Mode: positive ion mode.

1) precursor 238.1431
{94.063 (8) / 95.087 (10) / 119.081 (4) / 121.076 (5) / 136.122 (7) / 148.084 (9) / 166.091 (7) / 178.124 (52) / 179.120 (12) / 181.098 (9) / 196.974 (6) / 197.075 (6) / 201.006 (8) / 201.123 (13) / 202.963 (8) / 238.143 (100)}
Ion formula probably C13H20NO3+. This scan alone may not settle the call. Retention time: 3.4 min.

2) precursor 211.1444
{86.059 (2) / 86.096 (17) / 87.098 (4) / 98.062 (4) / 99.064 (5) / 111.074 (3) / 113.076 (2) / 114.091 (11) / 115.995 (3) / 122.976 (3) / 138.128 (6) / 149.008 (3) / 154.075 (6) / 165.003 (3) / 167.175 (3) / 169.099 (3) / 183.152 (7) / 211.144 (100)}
Tentatively Cyclo(proline-leucine), CC(C)CC1NC(=O)C2CCCN2C1=O or a related isomer (C11H18N2O2, [M+H]+). Retention time: 3.3 min.

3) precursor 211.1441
{85.034 (2) / 86.096 (12) [C5H12N+] / 98.059 (12) [C5H8NO+] / 114.090 (7) [C6H12NO+ (loss of C5H7NO)] / 127.085 (8) [C6H11N2O+ (loss of C5H8O)] / 137.078 (3) / 138.121 (4) / 153.066 (2) [C7H9N2O2+ (loss of C4H10)] / 154.071 (4) / 155.156 (4) / 156.145 (3) / 159.027 (2) / 162.001 (3) / 166.122 (2) [C10H16NO+ (loss of CH3NO)] / 181.134 (2) [C10H17N2O+ (loss of CH2O)] / 183.144 (6) / 190.064 (3) / 211.145 (100) [precursor]}
Tentatively Cyclo(proline-leucine), CC(C)CC1NC(=O)C2CCCN2C1=O or a related isomer (C11H18N2O2, [M+H]+). Likely class: Carboxylic acids and derivatives. Retention time: 3.2 min.
Possible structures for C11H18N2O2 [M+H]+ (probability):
- Cyclo(proline-leucine), CC(C)CC1NC(=O)C2CCCN2C1=O 0.43
- CCCCC1NC(=O)C2CCCN2C1=O 0.09
- not listed 0.48

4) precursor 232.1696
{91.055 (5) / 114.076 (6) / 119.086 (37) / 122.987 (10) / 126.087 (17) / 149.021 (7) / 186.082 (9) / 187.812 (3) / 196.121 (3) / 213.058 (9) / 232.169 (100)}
Ion formula probably C15H22NO+. Retention time: 3.7 min.

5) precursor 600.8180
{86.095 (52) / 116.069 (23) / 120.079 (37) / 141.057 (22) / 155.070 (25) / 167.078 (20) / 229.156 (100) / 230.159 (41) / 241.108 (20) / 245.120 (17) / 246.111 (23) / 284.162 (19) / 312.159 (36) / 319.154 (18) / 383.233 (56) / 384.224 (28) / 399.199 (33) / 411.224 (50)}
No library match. No confident formula. By mass alone: 155.070 C8H11O3+. Retention time: 3.0 min.

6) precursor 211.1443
{86.096 (17) [C5H12N+] / 87.098 (3) / 110.057 (2) / 114.086 (3) / 127.086 (4) [C6H11N2O+ (loss of C5H8O)] / 140.051 (3) / 140.141 (2) / 154.072 (7) [C7H10N2O2+•] / 164.069 (2) / 168.135 (2) / 173.999 (3) / 183.121 (3) / 183.147 (11) [C10H19N2O+ (loss of CO)] / 184.153 (2) / 189.085 (4) / 198.044 (2) / 201.069 (3) / 211.143 (100) [precursor]}
Likely formula C11H18N2O2 ([M+H]+, ion C11H19N2O2+). Retention time: 3.5 min.
Possible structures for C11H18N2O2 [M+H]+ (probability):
- Cyclo(proline-leucine), CC(C)CC1NC(=O)C2CCCN2C1=O 0.24
- CCCCC1NC(=O)C2CCCN2C1=O 0.04
- not listed 0.72

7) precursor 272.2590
{86.058 (8) / 88.072 (6) / 100.076 (13) [C5H10NO+] / 110.972 (8) / 167.019 (7) / 182.079 (6) / 185.141 (7) / 191.027 (12) / 192.082 (7) / 200.102 (8) / 201.011 (7) / 211.144 (20) / 227.128 (9) / 230.242 (7) / 238.076 (8) / 254.246 (100) [C16H32NO+ (loss of H2O)] / 255.246 (11) / 272.258 (83) [precursor]}
Likely formula C16H33NO2 ([M+H]+, ion C16H34NO2+). Retention time: 3.5 min.

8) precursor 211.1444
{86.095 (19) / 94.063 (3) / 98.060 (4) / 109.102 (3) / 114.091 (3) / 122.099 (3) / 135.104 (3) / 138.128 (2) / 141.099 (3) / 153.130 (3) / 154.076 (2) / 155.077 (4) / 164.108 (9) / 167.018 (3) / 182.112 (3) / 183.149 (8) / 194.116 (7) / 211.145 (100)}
Composition C11H19N2O2+; not identified further. This scan alone may not settle the call. Retention time: 3.0 min.

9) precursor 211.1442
{86.095 (16) [C5H12N+] / 98.059 (13) [C5H8NO+] / 99.067 (4) / 112.074 (3) / 113.064 (4) / 114.091 (2) [C6H12NO+ (loss of C5H7NO)] / 123.092 (3) [C7H11N2+ (loss of C4H8O2)] / 124.092 (3) / 138.128 (5) [C9H16N+ (loss of C2H3NO2)] / 143.998 (2) / 146.092 (3) / 167.149 (4) / 177.130 (5) / 183.149 (7) [C10H19N2O+ (loss of CO)] / 184.151 (3) / 192.158 (3) / 194.115 (3) / 211.145 (100) [precursor]}
Tentatively Cyclo(proline-leucine), CC(C)CC1NC(=O)C2CCCN2C1=O or a related isomer (C11H18N2O2, [M+H]+). Retention time: 3.0 min.
Possible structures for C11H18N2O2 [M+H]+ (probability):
- Cyclo(proline-leucine), CC(C)CC1NC(=O)C2CCCN2C1=O 0.43
- CCCCC1NC(=O)C2CCCN2C1=O 0.07
- not listed 0.50

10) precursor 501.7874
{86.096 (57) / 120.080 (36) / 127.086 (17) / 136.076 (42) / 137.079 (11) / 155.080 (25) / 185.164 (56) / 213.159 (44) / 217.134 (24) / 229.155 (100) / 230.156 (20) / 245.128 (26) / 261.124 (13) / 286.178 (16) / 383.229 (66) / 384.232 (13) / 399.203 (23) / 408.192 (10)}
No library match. No confident formula. By mass alone: 120.080 C8H10N+, 86.096 C5H12N+. Possible markers: 120.080 (phenylalanine immonium), 86.096 (leucine or isoleucine immonium). Retention time: 2.9 min.

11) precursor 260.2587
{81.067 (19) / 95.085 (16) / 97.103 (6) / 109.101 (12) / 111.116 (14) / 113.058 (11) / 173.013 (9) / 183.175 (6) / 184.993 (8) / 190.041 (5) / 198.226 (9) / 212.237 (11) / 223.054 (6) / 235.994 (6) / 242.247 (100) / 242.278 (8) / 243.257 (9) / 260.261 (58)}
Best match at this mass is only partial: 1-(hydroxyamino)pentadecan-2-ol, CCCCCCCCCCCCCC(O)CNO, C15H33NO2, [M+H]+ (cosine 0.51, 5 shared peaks). Formula candidates: C15H34NO2+ (38% of fragment height). If right, neutral C15H33NO2, [M+H]+. If C15H34NO2+: main product ions: 242.247 C15H32NO+, 212.237 C14H30N+, 111.116 C8H15+, 109.101 C8H13+, 95.085 C7H11+. Precursor loses H2O to 242.247. Retention time: 3.4 min.

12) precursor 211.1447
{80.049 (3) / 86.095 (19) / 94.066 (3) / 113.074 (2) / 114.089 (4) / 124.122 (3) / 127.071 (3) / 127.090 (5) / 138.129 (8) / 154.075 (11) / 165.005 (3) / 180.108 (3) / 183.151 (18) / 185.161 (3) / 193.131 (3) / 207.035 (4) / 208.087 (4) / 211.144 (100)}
Composition C11H19N2O2+; not identified further. Retention time: 3.1 min.

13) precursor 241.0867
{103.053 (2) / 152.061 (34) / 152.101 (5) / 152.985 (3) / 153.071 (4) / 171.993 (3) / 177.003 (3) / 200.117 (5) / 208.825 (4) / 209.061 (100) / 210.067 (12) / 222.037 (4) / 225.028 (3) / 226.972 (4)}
Composition C15H13O3+; not identified further. This scan alone may not settle the call. Retention time: 3.6 min.

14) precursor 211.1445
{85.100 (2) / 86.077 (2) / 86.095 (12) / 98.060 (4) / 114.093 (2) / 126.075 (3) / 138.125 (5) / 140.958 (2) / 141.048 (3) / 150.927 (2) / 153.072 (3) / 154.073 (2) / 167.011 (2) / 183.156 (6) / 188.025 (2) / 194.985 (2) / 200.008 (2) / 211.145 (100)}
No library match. No confident formula. By mass alone: 86.095 C5H12N+, 85.100 C6H13+. Possible markers: 86.095 (leucine or isoleucine immonium). Retention time: 3.2 min.

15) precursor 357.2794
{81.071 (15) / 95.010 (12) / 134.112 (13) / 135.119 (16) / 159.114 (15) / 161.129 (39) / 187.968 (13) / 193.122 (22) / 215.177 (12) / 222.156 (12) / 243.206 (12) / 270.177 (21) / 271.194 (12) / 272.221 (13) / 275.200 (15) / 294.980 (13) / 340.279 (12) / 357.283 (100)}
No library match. No confident formula. Retention time: 3.7 min.

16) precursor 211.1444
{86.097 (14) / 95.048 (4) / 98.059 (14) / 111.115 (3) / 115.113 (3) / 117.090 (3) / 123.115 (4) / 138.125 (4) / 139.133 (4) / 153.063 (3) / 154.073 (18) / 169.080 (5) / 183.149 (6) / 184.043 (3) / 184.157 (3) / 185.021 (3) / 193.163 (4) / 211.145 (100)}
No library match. Formula candidates: C11H19N2O2+ (46% of fragment height). Precursor loses CO to 183.149. By mass alone: 86.097 C5H12N+. Possible markers: 86.097 (leucine or isoleucine immonium). Retention time: 3.8 min.

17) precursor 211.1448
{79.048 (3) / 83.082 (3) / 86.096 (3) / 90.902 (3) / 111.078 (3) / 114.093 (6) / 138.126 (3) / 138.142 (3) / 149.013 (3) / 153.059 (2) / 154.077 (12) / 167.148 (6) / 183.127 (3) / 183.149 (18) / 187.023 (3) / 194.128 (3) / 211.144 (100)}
Tentatively Cyclo(proline-leucine), CC(C)CC1NC(=O)C2CCCN2C1=O or a related isomer (C11H18N2O2, [M+H]+). Retention time: 3.7 min.

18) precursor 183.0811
{105.033 (100) [C7H5O+ benzoyl] / 106.035 (5) / 111.055 (6) / 131.973 (4) / 138.111 (5) / 141.957 (6) / 142.964 (5) / 143.958 (5) / 147.971 (4) / 150.048 (6) / 153.139 (4) / 154.145 (4) / 156.142 (5) / 169.064 (6) [C12H9O+ (loss of CH2)] / 169.099 (5) / 177.978 (12) / 180.017 (5) / 183.080 (100) [precursor]}
Likely Benzophenone, O=C(c1ccccc1)c1ccccc1 (C13H10O, [M+H]+). This scan alone may not settle the call. Retention time: 3.8 min.
Possible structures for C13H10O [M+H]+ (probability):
- Benzophenone, O=C(c1ccccc1)c1ccccc1 0.87
- not listed 0.13

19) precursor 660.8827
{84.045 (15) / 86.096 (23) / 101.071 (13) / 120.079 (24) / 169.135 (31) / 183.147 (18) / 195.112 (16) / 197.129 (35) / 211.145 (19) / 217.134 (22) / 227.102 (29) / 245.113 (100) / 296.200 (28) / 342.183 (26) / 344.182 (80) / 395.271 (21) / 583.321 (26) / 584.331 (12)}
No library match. No confident formula. By mass alone: 101.071 C4H9N2O+, 86.096 C5H12N+, 84.045 C4H6NO+. Possible markers: 86.096 (leucine or isoleucine immonium), 84.045 (glutamate or glutamine fragment). Retention time: 2.9 min.

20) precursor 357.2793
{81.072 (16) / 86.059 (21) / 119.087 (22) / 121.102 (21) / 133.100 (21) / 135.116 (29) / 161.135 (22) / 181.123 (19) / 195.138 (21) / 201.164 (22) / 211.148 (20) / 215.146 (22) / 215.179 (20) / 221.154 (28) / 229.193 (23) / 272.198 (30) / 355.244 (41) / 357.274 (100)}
Ion formula probably C24H37O2+. Retention time: 3.7 min.

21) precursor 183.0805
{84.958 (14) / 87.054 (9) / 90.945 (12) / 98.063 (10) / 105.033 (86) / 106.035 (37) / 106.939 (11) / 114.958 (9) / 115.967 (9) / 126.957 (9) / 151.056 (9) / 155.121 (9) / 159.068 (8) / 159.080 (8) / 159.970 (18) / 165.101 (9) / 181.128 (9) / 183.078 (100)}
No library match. No confident formula. Precursor loses C6H6 to 105.033. Retention time: 3.8 min.

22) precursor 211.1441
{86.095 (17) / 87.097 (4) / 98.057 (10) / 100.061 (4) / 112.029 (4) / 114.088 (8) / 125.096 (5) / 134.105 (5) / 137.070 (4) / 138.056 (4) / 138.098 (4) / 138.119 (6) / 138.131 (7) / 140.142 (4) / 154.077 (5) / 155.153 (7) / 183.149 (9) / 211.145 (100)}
Tentatively Cyclo(proline-leucine), CC(C)CC1NC(=O)C2CCCN2C1=O or a related isomer (C11H18N2O2, [M+H]+). Retention time: 3.3 min.

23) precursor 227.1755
{86.096 (48) [C5H12N+] / 88.095 (1) / 98.098 (1) / 114.089 (10) / 118.943 (1) / 126.092 (2) / 149.133 (2) / 154.160 (10) / 171.113 (2) / 181.074 (4) / 181.097 (2) / 182.153 (11) [C11H20NO+ (loss of CH3NO)] / 183.157 (2) / 185.067 (1) / 197.139 (2) / 199.180 (8) [C11H23N2O+ (loss of CO)] / 213.064 (2) / 227.176 (100) [precursor]}
Likely formula C12H22N2O2 ([M+H]+, ion C12H23N2O2+). This scan alone may not settle the call. Retention time: 2.9 min.
Possible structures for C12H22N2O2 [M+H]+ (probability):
- Cyclo(L-leucyl-leucyl), CC(C)CC1NC(=O)C(CC(C)C)NC1=O 0.30
- Cyclo-(Leu-Ile), CCC(C)C1N=C(O)C(CC(C)C)N=C1O 0.09
- cyclo(L-isoleucyl-isoleucyl), CCC(C)C1NC(=O)C(C(C)CC)NC1=O 0.05
- not listed 0.56

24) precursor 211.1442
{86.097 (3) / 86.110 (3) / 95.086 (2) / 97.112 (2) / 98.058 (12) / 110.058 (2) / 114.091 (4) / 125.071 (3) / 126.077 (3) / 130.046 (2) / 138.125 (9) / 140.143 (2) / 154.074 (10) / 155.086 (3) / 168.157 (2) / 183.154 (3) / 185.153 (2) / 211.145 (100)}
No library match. No confident formula. By mass alone: 140.143 C9H18N+, 125.071 C6H9N2O+, 86.097 C5H12N+. Possible markers: 86.097 (leucine or isoleucine immonium). Retention time: 3.3 min.

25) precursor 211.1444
{85.042 (4) / 86.096 (27) [C5H12N+] / 87.098 (3) / 98.059 (17) [C5H8NO+] / 102.968 (3) / 114.077 (4) / 127.088 (3) / 154.072 (9) [C7H10N2O2+•] / 155.153 (6) [C9H19N2+ (loss of C2O2)] / 163.122 (4) [C10H15N2+ (loss of CH4O2)] / 166.128 (4) / 167.001 (5) / 170.010 (3) / 183.029 (3) / 183.149 (10) [C10H19N2O+ (loss of CO)] / 193.994 (3) / 194.125 (3) / 211.144 (100) [precursor]}
Likely formula C11H18N2O2 ([M+H]+, ion C11H19N2O2+). Retention time: 3.7 min.
Possible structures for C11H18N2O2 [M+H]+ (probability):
- Cyclo(proline-leucine), CC(C)CC1NC(=O)C2CCCN2C1=O 0.11
- not listed 0.89

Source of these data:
Organism listed for the study: Homo sapiens
Acquired on: maXis
Method: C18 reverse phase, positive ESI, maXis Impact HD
Material: culture supernatant
Setting: anaerobic
Medium: reinforced clostridial medium
Strain: Bacteroides ovatus 3 8 47FAA
Extract: SPE, 100% methanol elution
Data set: HMP cultures full set
Accession: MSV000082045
